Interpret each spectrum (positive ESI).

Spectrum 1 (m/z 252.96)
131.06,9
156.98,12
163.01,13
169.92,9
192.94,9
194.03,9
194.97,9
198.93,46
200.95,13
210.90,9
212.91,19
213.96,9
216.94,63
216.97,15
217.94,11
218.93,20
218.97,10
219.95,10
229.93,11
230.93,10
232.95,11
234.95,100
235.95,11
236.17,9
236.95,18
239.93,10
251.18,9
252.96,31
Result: Reads as inorganic or metal-containing ion. Observed at 10.4 min.

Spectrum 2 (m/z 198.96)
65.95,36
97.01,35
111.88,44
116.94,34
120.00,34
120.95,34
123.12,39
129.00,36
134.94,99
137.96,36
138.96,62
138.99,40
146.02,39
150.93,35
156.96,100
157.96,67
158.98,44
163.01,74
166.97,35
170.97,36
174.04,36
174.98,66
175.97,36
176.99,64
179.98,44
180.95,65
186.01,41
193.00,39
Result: Reads as inorganic or metal-containing ion. Observed at 10.1 min.

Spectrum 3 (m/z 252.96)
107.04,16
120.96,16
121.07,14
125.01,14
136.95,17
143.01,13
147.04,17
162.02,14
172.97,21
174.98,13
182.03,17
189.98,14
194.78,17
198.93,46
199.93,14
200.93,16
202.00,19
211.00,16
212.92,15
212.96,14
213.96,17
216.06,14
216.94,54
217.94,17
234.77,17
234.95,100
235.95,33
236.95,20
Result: Reads as inorganic or metal-containing ion. Observed at 8.1 min.

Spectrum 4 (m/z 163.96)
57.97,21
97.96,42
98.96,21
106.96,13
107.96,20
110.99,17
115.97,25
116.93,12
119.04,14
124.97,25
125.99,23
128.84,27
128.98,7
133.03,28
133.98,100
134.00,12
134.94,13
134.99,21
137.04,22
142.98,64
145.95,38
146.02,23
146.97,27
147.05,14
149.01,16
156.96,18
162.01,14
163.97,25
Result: Reads as inorganic or metal-containing ion. Observed at 9.8 min.

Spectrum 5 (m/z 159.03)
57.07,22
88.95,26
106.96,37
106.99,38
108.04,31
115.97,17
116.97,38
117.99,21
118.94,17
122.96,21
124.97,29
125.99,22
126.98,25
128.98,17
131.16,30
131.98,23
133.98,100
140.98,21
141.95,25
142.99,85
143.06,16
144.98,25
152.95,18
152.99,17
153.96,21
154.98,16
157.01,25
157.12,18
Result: Reads as inorganic or metal-containing ion. Observed at 9.8 min.

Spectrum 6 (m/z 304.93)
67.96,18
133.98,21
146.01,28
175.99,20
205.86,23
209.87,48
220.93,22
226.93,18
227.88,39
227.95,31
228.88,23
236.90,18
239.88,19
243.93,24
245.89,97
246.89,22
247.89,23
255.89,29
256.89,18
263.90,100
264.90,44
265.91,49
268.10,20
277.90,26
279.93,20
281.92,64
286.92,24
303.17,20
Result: Reads as inorganic or metal-containing ion. Observed at 4.0 min.

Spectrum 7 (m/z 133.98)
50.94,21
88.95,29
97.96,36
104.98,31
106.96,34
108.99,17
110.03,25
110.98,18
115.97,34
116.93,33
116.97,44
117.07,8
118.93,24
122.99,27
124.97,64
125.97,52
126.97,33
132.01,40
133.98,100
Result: Reads as inorganic or metal-containing ion. Observed at 10.2 min.

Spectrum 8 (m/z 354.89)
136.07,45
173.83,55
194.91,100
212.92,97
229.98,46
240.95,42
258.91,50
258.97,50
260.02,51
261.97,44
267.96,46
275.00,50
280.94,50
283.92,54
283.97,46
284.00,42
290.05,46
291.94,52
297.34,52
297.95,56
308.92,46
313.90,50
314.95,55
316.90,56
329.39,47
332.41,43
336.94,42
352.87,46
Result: Reads as inorganic or metal-containing ion. Observed at 10.0 min.

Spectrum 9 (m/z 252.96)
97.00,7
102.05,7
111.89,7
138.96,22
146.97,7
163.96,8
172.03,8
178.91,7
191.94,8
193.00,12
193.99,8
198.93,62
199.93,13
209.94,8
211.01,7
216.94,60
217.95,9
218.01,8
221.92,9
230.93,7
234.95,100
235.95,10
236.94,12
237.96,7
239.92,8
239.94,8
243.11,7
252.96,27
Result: Reads as inorganic or metal-containing ion. Observed at 10.0 min.

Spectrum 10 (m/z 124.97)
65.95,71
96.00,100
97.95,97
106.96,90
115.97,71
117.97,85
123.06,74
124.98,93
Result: Reads as inorganic or metal-containing ion. Observed at 10.5 min.

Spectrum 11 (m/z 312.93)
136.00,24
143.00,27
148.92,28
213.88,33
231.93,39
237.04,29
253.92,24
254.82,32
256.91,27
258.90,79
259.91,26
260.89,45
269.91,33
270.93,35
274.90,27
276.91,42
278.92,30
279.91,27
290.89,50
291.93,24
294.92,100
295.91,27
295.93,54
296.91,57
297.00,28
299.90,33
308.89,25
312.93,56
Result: Reads as inorganic or metal-containing ion. Observed at 10.5 min.

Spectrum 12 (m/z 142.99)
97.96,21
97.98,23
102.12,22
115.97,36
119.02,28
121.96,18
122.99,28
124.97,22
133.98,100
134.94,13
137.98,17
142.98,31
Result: Reads as inorganic or metal-containing ion. Observed at 10.4 min.

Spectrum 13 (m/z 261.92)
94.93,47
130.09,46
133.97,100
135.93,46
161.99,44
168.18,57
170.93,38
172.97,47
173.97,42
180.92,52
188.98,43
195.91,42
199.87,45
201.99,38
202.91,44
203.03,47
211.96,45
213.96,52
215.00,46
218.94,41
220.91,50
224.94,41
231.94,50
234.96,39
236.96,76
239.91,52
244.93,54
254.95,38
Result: Reads as inorganic or metal-containing ion. Observed at 10.4 min.

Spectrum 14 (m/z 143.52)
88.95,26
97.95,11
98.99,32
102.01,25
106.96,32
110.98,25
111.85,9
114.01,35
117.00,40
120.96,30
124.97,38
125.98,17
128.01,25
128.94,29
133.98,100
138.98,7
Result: Reads as inorganic or metal-containing ion. Observed at 7.6 min.

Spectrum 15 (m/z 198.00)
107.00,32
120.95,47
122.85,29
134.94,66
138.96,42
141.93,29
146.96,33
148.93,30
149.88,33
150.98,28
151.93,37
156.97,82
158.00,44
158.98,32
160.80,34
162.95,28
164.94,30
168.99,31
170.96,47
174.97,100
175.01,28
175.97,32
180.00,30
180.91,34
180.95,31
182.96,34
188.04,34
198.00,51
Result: Reads as inorganic or metal-containing ion. Observed at 10.4 min.

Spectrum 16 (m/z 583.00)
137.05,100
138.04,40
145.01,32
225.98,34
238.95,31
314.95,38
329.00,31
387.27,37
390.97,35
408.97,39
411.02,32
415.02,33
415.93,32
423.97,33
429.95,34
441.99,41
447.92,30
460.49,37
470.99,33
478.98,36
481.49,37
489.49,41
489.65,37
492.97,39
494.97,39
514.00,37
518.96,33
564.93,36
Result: Reads as inorganic or metal-containing ion. Observed at 6.3 min.

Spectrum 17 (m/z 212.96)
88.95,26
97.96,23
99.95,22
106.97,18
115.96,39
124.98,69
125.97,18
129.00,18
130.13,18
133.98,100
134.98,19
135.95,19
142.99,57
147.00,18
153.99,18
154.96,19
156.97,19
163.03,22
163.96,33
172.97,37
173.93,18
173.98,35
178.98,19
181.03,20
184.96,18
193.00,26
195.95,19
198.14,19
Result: Reads as inorganic or metal-containing ion. Observed at 10.2 min.

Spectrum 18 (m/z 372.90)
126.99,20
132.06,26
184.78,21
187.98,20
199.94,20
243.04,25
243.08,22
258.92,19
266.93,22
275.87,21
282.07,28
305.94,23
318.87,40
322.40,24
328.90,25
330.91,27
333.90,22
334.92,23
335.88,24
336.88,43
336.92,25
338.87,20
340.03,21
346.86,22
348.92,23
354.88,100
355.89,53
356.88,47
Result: Reads as inorganic or metal-containing ion. Observed at 10.5 min.

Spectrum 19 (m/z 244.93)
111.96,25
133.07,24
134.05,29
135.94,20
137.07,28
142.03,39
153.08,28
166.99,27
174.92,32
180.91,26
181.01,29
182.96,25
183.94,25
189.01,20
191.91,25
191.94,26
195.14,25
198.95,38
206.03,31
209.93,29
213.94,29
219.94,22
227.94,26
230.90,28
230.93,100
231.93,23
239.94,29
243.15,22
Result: Reads as inorganic or metal-containing ion. Observed at 10.5 min.

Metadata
Species: Mus musculus
Instrument: maXis
Study design: Mass spectrometry of mouse samples from a maternal immune stimulation model of autism. Samples cover feces, intestine, cecum, brain and serum, plus plant feed and control runs.
Sample: material: brain
Title: Autism MIA mouse model 20140808
MassIVE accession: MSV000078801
